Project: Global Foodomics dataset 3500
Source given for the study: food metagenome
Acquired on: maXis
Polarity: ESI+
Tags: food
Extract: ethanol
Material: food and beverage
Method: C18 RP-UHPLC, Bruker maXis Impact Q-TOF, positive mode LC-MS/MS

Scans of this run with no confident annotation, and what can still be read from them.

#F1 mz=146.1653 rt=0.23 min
69.0701 [11] <C5H9+ loss of C2H11N3>
72.0812 [26] <C4H10N+ from *CCCCN>
84.0800 [79]
85.0839 [5]
86.0962 [100] <C5H12N+ loss of C2H8N2>
87.0992 [8]
112.1117 [30]
128.1417 [4]
ID: [M+H]+ of C7H19N3, probably spermidine, NCCCCNCCCN. Class: Organonitrogen compounds. (p = 0.82).
Structure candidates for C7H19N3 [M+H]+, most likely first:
  82% spermidine, NCCCCNCCCN
  18% none of these

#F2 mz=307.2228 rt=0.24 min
84.0797 [5] <C5H10N+>
86.0952 [3]
98.0963 [20] <C6H12N+>
112.1115 [4]
126.0906 [2]
127.0376 [2]
128.1061 [9] <C7H14NO+>
140.1073 [3]
154.0866 [2]
156.1004 [2]
158.1147 [5]
168.0994 [2]
170.1160 [5]
191.0748 [5]
198.1127 [3]
202.1040 [2]
212.1282 [15] <C11H18NO3+ loss of C3H13NO2>
213.1299 [2]
216.1231 [4]
230.1380 [100] <C11H20NO4+ loss of C3H11NO>
231.1413 [12]
248.1479 [9] <C11H22NO5+ loss of C3H9N>
ID: Best ion formula, uncertain: C14H31N2O5+. (p = 0.70).
Structure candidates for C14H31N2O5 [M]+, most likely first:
  9% C[N+](C)(C)CCCCCNC1C(O)OC(CO)C(O)C1O (in silico)
  7% C[N+](C)(C)CCCCCNC(C=O)C(O)C(O)C(O)CO (in silico)
  84% none of these

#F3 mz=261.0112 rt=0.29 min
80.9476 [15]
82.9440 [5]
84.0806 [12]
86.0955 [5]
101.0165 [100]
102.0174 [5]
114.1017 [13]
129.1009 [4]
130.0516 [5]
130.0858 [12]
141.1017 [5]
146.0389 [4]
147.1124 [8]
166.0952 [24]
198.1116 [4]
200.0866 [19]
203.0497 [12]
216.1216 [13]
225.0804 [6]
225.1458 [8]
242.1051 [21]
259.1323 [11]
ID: Precursor loses C6H12O6 to 80.9476. Formula: undetermined. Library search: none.

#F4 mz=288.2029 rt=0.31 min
70.0652 [3]
86.0963 [11] <C5H12N+>
96.0437 [4] <C5H6NO+>
97.0281 [4] <C5H5O2+>
107.0484 [100] <C7H7O+>
108.0520 [7]
115.0383 [3]
115.0852 [3]
116.0697 [10] <C5H10NO2+>
127.0381 [3]
130.0966 [7] <C5H12N3O+>
144.0648 [20] <C6H10NO3+>
145.0484 [3]
156.1132 [5]
158.0918 [10] <C6H12N3O2+>
162.0757 [37]
163.0801 [3]
175.1185 [43] <C6H15N4O2+>
176.1199 [3]
253.1652 [3]
271.1765 [5] <C12H23N4O3+ loss of NH3>
288.2032 [14] <C12H26N5O3+ precursor>
ID: [M+H]+ of C12H25N5O3; a weak lead is isoleucylarginine, CCC(C)C(N)C(=O)NC(CCCN=C(N)N)C(=O)O or something close to it. Class: Carboxylic acids and derivatives. (p = 0.58).
Structure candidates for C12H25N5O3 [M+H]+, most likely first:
  32% isoleucylarginine, CCC(C)C(N)C(=O)NC(CCCN=C(N)N)C(=O)O
  12% LR dipeptide, CC(C)CC(N)C(=O)NC(CCCN=C(N)N)C(=O)O
  56% none of these

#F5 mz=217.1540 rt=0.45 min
70.0647 [13] <C4H8N+>
72.0807 [100] <C4H10N+>
73.0860 [6]
84.0801 [15] <C5H10N+>
86.0956 [4] <C5H12N+>
103.0540 [3]
104.0667 [3]
110.0699 [8]
116.0692 [21] <C5H10NO2+>
118.0858 [5] <C5H12NO2+ loss of C5H9NO>
119.0331 [5]
120.0791 [6] <C8H10N+ loss of C2H11NO3>
127.0736 [3]
136.0616 [8]
139.0756 [3]
148.0611 [64]
149.0638 [3]
157.0848 [4] <C8H13O3+ loss of C2H8N2>
159.0954 [5]
160.0788 [6]
176.0885 [3]
202.1040 [5]
ID: Ion C10H21N2O3+, likely [M+H]+ of C10H20N2O3; structure open. Class: Carboxylic acids and derivatives. (p = 0.74)

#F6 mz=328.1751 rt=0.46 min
86.0960 [2]
87.0436 [28] <C4H7O2+>
88.0470 [1]
95.0486 [15] <C6H7O+>
105.0437 [3]
107.0484 [2]
123.0431 [69] <C7H7O2+>
124.0464 [5]
140.0459 [19]
141.0500 [2]
146.1164 [12] <C7H16NO2+>
148.0611 [3]
149.0592 [3]
155.0694 [75] <C8H11O3+>
156.0732 [6]
166.0616 [4]
173.0802 [1]
181.0855 [4] <C10H13O3+>
183.0645 [100] <C9H11O4+>
184.0679 [8]
220.1187 [2]
328.1750 [25] <C16H26NO6+ precursor>
ID: Best ion formula, uncertain: C16H26NO6+. (p = 0.59)

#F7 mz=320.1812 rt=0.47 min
72.0806 [7] <C4H10N+>
84.0434 [4]
86.0959 [100] <C5H12N+>
87.0992 [5]
102.0542 [12] <C4H8NO2+>
120.0649 [42] <C4H10NO3+>
128.1053 [4]
129.1020 [4] <C6H13N2O+>
130.0487 [13] <C5H8NO3+>
143.1165 [13] <C7H15N2O+>
148.0596 [4]
157.1323 [6] <C8H17N2O+>
164.1066 [10] <C10H14NO+>
171.0758 [15] <C7H11N2O3+>
173.1274 [19] <C8H17N2O2+>
182.1160 [7] <C10H16NO2+>
185.1638 [13] <C10H21N2O+>
189.0853 [25] <C7H13N2O4+>
200.1269 [27] <C10H18NO3+>
201.1250 [8]
207.0970 [24] <C7H15N2O5+>
267.1330 [10] <C13H19N2O4+ loss of 2 H2O + NH3>
ID: [M+H]+ of C13H25N3O6; a weak lead is Ile-Ser-Thr, CCC(C)C(N)C(=O)NC(CO)C(=O)NC(C(=O)O)C(C)O or something close to it. Class: Polypeptides. (p = 0.51).
Structure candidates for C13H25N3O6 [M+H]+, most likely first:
  40% Ile-Ser-Thr, CCC(C)C(N)C(=O)NC(CO)C(=O)NC(C(=O)O)C(C)O
  60% none of these

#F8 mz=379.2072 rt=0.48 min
132.1008 [11] <C6H14NO2+>
138.0541 [8] <C7H8NO2+>
150.0907 [61] <C9H12NO+>
154.0857 [9] <C8H12NO2+>
173.1271 [7] <C8H17N2O2+>
180.1020 [13] <C10H14NO2+>
182.1172 [10] <C10H16NO2+>
196.0963 [9] <C10H14NO3+>
198.1121 [44] <C10H16NO3+>
199.1149 [7]
204.0846 [8] <C8H14NO5+>
216.1226 [100] <C10H18NO4+>
217.1269 [13]
249.1589 [10] <C14H21N2O2+>
293.1494 [9] <C15H21N2O4+ loss of CH10O4>
295.1643 [87] <C15H23N2O4+ loss of CH8O4>
296.1687 [14]
297.1442 [29] <C14H21N2O5+ loss of C2H10O3>
325.1760 [11] <C16H25N2O5+ loss of 3 H2O>
341.1684 [7]
343.1858 [32] <C16H27N2O6+ loss of 2 H2O>
345.1658 [7] <C15H25N2O7+ loss of CH6O>
ID: Ion C16H31N2O8+, likely [M+H]+ of C16H30N2O8; structure open. Class: Carboxylic acids and derivatives. (p = 0.89)

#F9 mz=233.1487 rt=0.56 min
74.0598 [100] <C3H8NO+>
84.0445 [10] <C4H6NO+>
86.0959 [96] <C5H12N+>
101.0709 [5] <C4H9N2O+>
103.0536 [25] <C8H7+>
110.0698 [11]
113.0158 [23]
120.0798 [83] <C8H10N+>
126.0237 [7]
132.1008 [56] <C6H14NO2+>
141.1367 [7] <C8H17N2+ loss of C2H4O4>
142.0190 [18]
142.1223 [12] <C8H16NO+ loss of C2H5NO3>
153.0475 [8]
154.0535 [9]
156.0784 [6]
169.1337 [11] <C9H17N2O+ loss of CH2O2 + H2O>
172.0282 [6]
183.0587 [13]
187.1430 [15] <C9H19N2O2+ loss of CH2O2>
195.0569 [7]
213.0692 [10]
ID: [M+H]+ of C10H20N2O4; a weak lead is Threonylleucine, CC(C)CC(NC(=O)C(N)C(C)O)C(=O)O or something close to it. Class: Carboxylic acids and derivatives. (p = 0.61).
Structure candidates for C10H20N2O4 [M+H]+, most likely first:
  48% Threonylleucine, CC(C)CC(NC(=O)C(N)C(C)O)C(=O)O
  7% Thr-Ile, CCC(C)C(NC(=O)C(N)C(C)O)C(=O)O
  45% none of these

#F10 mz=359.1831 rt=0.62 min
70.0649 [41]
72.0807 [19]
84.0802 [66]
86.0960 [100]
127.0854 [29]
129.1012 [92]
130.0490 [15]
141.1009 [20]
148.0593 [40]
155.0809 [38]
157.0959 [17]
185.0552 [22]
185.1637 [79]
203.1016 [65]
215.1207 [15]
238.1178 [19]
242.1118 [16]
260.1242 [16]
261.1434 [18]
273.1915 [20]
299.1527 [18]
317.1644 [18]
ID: Fragments with one fitting formula: 130.0490 C5H8NO3+, 86.0960 C5H12N+, 84.0802 C5H10N+, 72.0807 C4H10N+, 70.0649 C4H8N+. Formula: undetermined. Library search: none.

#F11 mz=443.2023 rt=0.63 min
110.0702 [17]
136.0748 [31] <C8H10NO+>
138.0544 [8] <C7H8NO2+>
150.0900 [36] <C9H12NO+>
180.1008 [18] <C10H14NO2+>
187.0747 [8] <C12H11O2+>
195.0862 [12] <C7H15O6+>
196.0950 [8] <C10H14NO3+>
198.1116 [21] <C10H16NO3+>
203.1017 [19] <C8H15N2O4+>
214.0862 [18] <C13H12NO2+>
216.1220 [32] <C10H18NO4+>
245.1109 [8] <C10H17N2O5+>
262.1054 [11] <C14H16NO4+>
280.1169 [38] <C14H18NO5+>
313.1526 [8] <C18H21N2O3+>
357.1457 [9]
359.1598 [100] <C19H23N2O5+ loss of CH8O4>
360.1629 [22]
389.1706 [12] <C20H25N2O6+ loss of 3 H2O>
407.1800 [33] <C20H27N2O7+ loss of 2 H2O>
408.1841 [7]
ID: Ion C20H31N2O9+, likely [M+H]+ of C20H30N2O9; structure open. A better scan would help confirm this. (p = 0.75).
Structure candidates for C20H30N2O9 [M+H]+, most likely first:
  13% CC(C)C(NCC1(O)OCC(O)C(O)C1O)C(=O)NC(Cc1ccc(O)cc1)C(=O)O
  3% CC(C)C(NCC(=O)C(O)C(O)C(O)CO)C(=O)NC(Cc1ccc(O)cc1)C(=O)O (in silico)
  84% none of these

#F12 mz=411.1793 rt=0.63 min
96.0436 [19] <C5H6NO+>
107.0481 [18] <C7H7O+>
141.1007 [17] <C7H13N2O+>
144.0644 [33] <C6H10NO3+>
150.0903 [79] <C9H12NO+>
164.0703 [17] <C9H10NO2+>
166.0855 [41] <C9H12NO2+>
168.1011 [20] <C9H14NO2+>
182.0632 [34]
186.1118 [88] <C9H16NO3+>
187.1086 [17]
198.1117 [35] <C10H16NO3+>
200.0913 [21] <C9H14NO4+>
212.0770 [34]
216.1224 [61] <C10H18NO4+>
230.0830 [20] <C10H16NO3S+>
248.0945 [41] <C10H18NO4S+>
250.1071 [24]
327.1368 [100] <C15H23N2O4S+ loss of CH8O4>
357.1465 [34] <C16H25N2O5S+ loss of 3 H2O>
359.1594 [50]
375.1580 [59] <C16H27N2O6S+ loss of 2 H2O>
ID: Best ion formula, uncertain: C16H31N2O8S+. A better scan would help confirm this. (p = 0.68)

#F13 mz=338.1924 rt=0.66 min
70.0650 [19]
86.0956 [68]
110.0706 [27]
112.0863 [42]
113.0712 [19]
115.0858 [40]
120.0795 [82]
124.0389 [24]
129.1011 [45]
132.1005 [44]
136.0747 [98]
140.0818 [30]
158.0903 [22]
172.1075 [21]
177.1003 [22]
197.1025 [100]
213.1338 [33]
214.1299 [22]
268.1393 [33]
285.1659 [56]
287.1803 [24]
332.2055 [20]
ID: Fragments with one fitting formula: 120.0795 C8H10N+, 115.0858 C5H11N2O+, 113.0712 C5H9N2O+, 86.0956 C5H12N+, 70.0650 C4H8N+. Formula: undetermined. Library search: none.

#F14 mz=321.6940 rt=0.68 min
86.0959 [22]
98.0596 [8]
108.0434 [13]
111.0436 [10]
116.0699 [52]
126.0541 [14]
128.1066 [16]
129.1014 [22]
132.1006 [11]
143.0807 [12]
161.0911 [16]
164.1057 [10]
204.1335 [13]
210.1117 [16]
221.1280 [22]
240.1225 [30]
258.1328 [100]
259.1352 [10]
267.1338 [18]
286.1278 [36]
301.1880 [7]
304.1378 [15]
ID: Fragments with one fitting formula: 116.0699 C5H10NO2+, 86.0959 C5H12N+. Formula: undetermined. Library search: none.

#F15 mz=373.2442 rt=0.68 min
84.0436 [9] <C4H6NO+>
86.0958 [64] <C5H12N+>
87.0984 [4]
101.0697 [5] <C4H9N2O+>
102.0540 [3]
116.0703 [7] <C5H10NO2+>
130.0490 [83] <C5H8NO3+>
131.0519 [5]
147.0754 [100] <C5H11N2O3+>
148.0789 [7]
165.0549 [3]
188.0749 [3]
197.1270 [3]
198.1134 [5]
199.1798 [34] <C11H23N2O+>
200.1827 [5]
216.1214 [15] <C10H18NO4+>
227.1755 [4]
243.1332 [5] <C11H19N2O4+>
260.1595 [21] <C11H22N3O4+>
293.1496 [5]
341.1711 [6]
ID: [M+H]+ of C17H32N4O5; a weak lead is Ile-Ile-Gln, CCC(C)C(N)C(=O)NC(C(=O)NC(CCC(N)=O)C(=O)O)C(C)CC or something close to it. Class: Polypeptides. (p = 0.52).
Structure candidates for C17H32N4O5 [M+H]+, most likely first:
  12% Leu-Leu-Gln, CC(C)CC(N)C(=O)NC(CC(C)C)C(=O)NC(CCC(N)=O)C(=O)O
  9% Ile-Ile-Gln, CCC(C)C(N)C(=O)NC(C(=O)NC(CCC(N)=O)C(=O)O)C(C)CC
  8% Leu-Ile-Gln, CCC(C)C(NC(=O)C(N)CC(C)C)C(=O)NC(CCC(N)=O)C(=O)O
  7% Ile-Leu-Gln, CCC(C)C(N)C(=O)NC(CC(C)C)C(=O)NC(CCC(N)=O)C(=O)O
  64% none of these

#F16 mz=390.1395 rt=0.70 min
107.0484 [8] <C7H7O+>
135.0287 [2]
146.0267 [4]
152.0559 [100] <C5H6N5O+>
153.0575 [6]
164.1062 [4]
196.0963 [4]
196.1328 [3]
212.1274 [5]
214.1066 [9] <C11H12N5+>
229.1538 [2]
230.1381 [14]
232.1176 [3]
248.0575 [2]
258.0978 [6] <C12H12N5O2+>
258.1326 [1]
266.0685 [2]
309.1803 [8]
339.1911 [2]
355.1866 [16]
356.1892 [3]
357.2018 [5]
ID: Best ion formula, uncertain: C17H20N5O6+. (p = 0.58).
Structure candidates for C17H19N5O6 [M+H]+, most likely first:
  6% N=c1nc(O)c2ncn(C3(Cc4ccc(O)cc4)OC(CO)C(O)C3O)c2[nH]1
  4% Nc1nc(OCc2ccc(O)cc2)c2ncn(C3OC(CO)C(O)C3O)c2n1
  90% none of these

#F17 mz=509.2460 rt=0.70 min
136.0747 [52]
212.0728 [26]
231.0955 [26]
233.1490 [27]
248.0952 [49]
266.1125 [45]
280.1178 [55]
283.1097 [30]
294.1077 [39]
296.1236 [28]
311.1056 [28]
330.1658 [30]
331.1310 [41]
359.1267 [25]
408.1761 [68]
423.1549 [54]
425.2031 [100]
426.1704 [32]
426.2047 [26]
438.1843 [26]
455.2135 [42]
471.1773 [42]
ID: Precursor loses 3 H2O to 455.2135. Formula: undetermined. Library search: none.

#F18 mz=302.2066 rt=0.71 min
72.0808 [26] <C4H10N+>
84.0804 [6] <C5H10N+>
86.0958 [100] <C5H12N+>
87.0986 [5]
107.0481 [5] <C7H7O+>
110.0695 [4]
112.0858 [3]
116.0688 [7] <C5H10NO2+>
128.1059 [7] <C7H14NO+>
129.1027 [6]
130.0853 [6] <C6H12NO2+>
147.1130 [5] <C6H15N2O2+>
159.1123 [6] <C7H15N2O2+>
185.1643 [48] <C10H21N2O+>
186.1674 [4]
189.1216 [4]
203.1386 [18] <C9H19N2O3+ loss of C5H9NO>
213.1601 [3]
217.1322 [7] <C13H17N2O+ loss of CH11NO3>
225.0757 [5]
245.1288 [18]
261.0737 [5]
ID: Best ion formula, uncertain: C14H28N3O4+. (p = 0.63).
Structure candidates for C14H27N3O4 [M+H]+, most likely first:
  8% Leu-Val-Ala, CC(C)CC(N)C(=O)NC(C(=O)NC(C)C(=O)O)C(C)C
  8% Leu-Ala-Val, CC(C)CC(N)C(=O)NC(C)C(=O)NC(C(=O)O)C(C)C
  6% Ile-Val-Ala, CCC(C)C(N)C(=O)NC(C(=O)NC(C)C(=O)O)C(C)C
  6% Val-Leu-Ala, CC(C)CC(NC(=O)C(N)C(C)C)C(=O)NC(C)C(=O)O
  6% Val-Ile-Ala, CCC(C)C(NC(=O)C(N)C(C)C)C(=O)NC(C)C(=O)O
  66% none of these

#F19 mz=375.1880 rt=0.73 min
84.0439 [22] <C4H6NO+>
86.0960 [19] <C5H12N+>
88.0389 [27] <C3H6NO2+>
115.0497 [12] <C4H7N2O2+>
132.1008 [34] <C6H14NO2+>
133.0598 [100] <C4H9N2O3+>
139.0488 [12] <C6H7N2O2+>
169.0607 [18] <C7H9N2O3+>
181.0603 [24] <C8H9N2O3+>
197.1283 [35] <C10H17N2O2+>
199.0699 [11] <C8H11N2O4+>
209.0554 [17]
210.0390 [13]
216.0971 [14] <C8H14N3O4+>
216.1220 [21] <C10H18NO4+>
227.0663 [17] <C9H11N2O5+>
242.1490 [16] <C11H20N3O3+>
243.1338 [29] <C11H19N2O4+>
244.0920 [16] <C9H14N3O5+>
258.1445 [13]
281.1129 [16] <C13H17N2O5+ loss of C2H10N2O2>
298.1394 [20]
ID: [M+H]+ of C15H26N4O7; a weak lead is Asp-Gln-Leu, CC(C)CC(NC(=O)C(CCC(N)=O)NC(=O)C(N)CC(=O)O)C(=O)O or something close to it. (p = 0.51).
Structure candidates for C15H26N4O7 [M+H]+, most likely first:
  30% Asp-Gln-Leu, CC(C)CC(NC(=O)C(CCC(N)=O)NC(=O)C(N)CC(=O)O)C(=O)O
  12% Asp-Gln-Ile, CCC(C)C(NC(=O)C(CCC(N)=O)NC(=O)C(N)CC(=O)O)C(=O)O
  58% none of these

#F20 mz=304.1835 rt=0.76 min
72.0806 [15] <C4H10N+>
86.0961 [12] <C5H12N+>
87.0545 [3]
91.0529 [1]
98.0589 [3]
107.0481 [1]
110.0710 [2]
114.0908 [16] <C6H12NO+>
120.0795 [5] <C8H10N+>
141.1015 [2]
159.1121 [100] <C7H15N2O2+>
160.1153 [7]
172.1113 [2]
175.0850 [3]
185.1631 [4]
187.1073 [4]
189.1235 [2]
200.1069 [4]
217.1328 [11]
245.1277 [21]
246.1291 [3]
287.1500 [2]
ID: Ion C13H26N3O5+, likely [M+H]+ of C13H25N3O5; structure open. A better scan would help confirm this. (p = 0.86)

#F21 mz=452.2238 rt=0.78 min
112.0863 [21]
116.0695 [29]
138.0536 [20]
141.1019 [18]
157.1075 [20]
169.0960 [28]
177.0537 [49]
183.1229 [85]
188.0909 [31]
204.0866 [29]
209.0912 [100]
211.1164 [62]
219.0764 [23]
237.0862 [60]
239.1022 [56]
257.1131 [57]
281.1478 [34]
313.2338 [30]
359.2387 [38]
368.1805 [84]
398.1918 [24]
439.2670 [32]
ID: Precursor loses 3 H2O to 398.1918. Fragments with one fitting formula: 141.1019 C7H13N2O+, 116.0695 C5H10NO2+. Formula: undetermined. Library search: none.

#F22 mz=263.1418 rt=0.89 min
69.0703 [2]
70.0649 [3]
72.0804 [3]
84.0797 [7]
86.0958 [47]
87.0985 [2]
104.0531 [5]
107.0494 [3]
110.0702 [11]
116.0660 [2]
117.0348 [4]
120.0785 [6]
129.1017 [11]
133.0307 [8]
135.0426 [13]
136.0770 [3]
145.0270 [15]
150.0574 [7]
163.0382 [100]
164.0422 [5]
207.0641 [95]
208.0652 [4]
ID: Best ion formula, uncertain: C11H23N2O3S+. A better scan would help confirm this. Some main peaks are unassigned, so the spectrum may be mixed.
